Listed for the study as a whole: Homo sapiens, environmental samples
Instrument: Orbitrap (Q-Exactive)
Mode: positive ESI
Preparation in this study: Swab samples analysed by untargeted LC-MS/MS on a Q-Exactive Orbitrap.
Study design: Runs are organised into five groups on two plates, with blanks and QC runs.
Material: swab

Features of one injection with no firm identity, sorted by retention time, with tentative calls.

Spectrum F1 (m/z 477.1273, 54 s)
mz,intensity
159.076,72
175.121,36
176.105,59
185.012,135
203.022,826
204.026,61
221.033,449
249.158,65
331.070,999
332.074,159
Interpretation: Reads as metal adduct ion.

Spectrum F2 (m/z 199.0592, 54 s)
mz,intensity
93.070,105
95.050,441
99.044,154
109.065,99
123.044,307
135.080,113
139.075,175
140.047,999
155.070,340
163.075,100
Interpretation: [M+H]+ of C9H10O5; a weak lead is Syringic acid, COc1cc(C(=O)O)cc(OC)c1O or something close to it. Class: Benzene and substituted derivatives.
Assigned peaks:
155.070 C8H11O3+ (loss of CO2)
140.047 C7H8O3+•
123.044 C7H7O2+ (loss of C2H4O3)
109.065 C7H9O+ (loss of C2H2O4)
99.044 C5H7O2+
95.050 C6H7O+
93.070 C7H9+
Chance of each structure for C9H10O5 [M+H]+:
Syringic acid, COc1cc(C(=O)O)cc(OC)c1O, p=33%
3-Hydroxy-4,5-dimethoxybenzoic acid, COc1cc(C(=O)O)cc(O)c1OC, p=16%
none of these, p=51%

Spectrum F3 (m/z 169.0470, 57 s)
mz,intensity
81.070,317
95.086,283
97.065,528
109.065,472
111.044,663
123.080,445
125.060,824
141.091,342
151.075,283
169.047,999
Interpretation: Tentative composition C6H10NaO4+. This scan alone may not settle the call.

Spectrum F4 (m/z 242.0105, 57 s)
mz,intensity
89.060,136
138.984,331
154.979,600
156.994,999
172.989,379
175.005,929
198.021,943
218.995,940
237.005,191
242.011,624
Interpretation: Reads as iron adduct ion (FeC8H12NO4+).

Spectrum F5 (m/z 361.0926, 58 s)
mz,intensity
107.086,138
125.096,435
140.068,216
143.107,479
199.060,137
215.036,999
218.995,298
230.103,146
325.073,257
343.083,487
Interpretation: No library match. No confident formula. Precursor loses H2O to 343.083, 2 H2O to 325.073. Low-mass fragments fit 143.107 C8H15O2+, 107.086 C8H11+.

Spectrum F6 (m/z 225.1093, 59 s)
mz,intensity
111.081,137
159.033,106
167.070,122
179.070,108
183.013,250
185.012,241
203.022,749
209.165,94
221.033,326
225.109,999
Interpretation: Likely formula C10H18O4 ([M+Na]+, ion C10H18NaO4+). Some main peaks are unassigned, so the spectrum may be mixed.

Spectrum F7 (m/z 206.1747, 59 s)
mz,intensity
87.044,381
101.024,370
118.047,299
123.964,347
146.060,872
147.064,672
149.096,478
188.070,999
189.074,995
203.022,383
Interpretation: Tentative composition C10H24NO3+. This scan alone may not settle the call. Some main peaks are unassigned, so the spectrum may be mixed.

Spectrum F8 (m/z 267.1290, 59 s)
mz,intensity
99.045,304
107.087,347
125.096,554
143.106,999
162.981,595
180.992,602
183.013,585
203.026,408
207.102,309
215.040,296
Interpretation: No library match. No confident formula.

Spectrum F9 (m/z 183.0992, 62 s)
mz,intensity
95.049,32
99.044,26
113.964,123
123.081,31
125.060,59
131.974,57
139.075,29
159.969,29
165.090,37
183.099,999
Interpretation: Composition C6H11N6O+; not identified further.

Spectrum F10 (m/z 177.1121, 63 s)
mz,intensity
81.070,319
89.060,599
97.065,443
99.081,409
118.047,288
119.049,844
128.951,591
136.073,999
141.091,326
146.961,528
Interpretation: Tentative composition C8H17O4+. Some main peaks are unassigned, so the spectrum may be mixed.

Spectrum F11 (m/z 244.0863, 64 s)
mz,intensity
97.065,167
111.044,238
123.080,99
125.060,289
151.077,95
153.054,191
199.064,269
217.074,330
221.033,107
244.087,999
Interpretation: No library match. No confident formula. Low-mass fragments fit 125.060 C7H9O2+, 111.044 C6H7O2+, 97.065 C6H9O+.

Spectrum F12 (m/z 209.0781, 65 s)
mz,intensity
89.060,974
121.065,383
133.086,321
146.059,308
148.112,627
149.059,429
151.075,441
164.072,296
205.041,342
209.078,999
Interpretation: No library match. No confident formula. Low-mass fragments fit 133.086 C6H13O3+, 89.060 C4H9O2+. Often a marker: 133.086 (polyethylene glycol unit), 89.060 (polyethylene glycol unit); isomers are possible.

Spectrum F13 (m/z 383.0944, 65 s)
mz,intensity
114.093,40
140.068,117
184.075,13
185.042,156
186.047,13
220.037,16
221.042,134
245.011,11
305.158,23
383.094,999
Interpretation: Likely COc1cc(C(=O)OC2OC(CO)C(O)C(O)C2O)cc(O)c1OC or a close isomer (C15H20O10, [M+Na]+).
Assigned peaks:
383.094 C15H20NaO10+ (precursor)
221.042 C9H10NaO5+
185.042 C6H10NaO5+
Chance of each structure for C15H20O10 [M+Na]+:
Benzoic acid + 1O, 2MeO, O-Hex, COc1cc(C(=O)OC2OC(CO)C(O)C(O)C2O)cc(OC)c1O, p=11%
Glucosyringic acid, COc1cc(C(=O)O)cc(OC)c1OC1OC(CO)C(O)C(O)C1O, p=10%
COc1cc(C(=O)OC2OC(CO)C(O)C(O)C2O)cc(O)c1OC, p=6%
none of these, p=73%

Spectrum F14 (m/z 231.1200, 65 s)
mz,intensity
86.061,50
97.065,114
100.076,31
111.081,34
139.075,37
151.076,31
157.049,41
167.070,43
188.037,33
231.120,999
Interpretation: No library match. No confident formula.

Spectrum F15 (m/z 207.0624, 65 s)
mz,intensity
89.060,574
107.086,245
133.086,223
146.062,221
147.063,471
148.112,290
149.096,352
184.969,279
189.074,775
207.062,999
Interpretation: Composition C9H12NaO4+; not identified further. Another ion of the same compound would help confirm this.
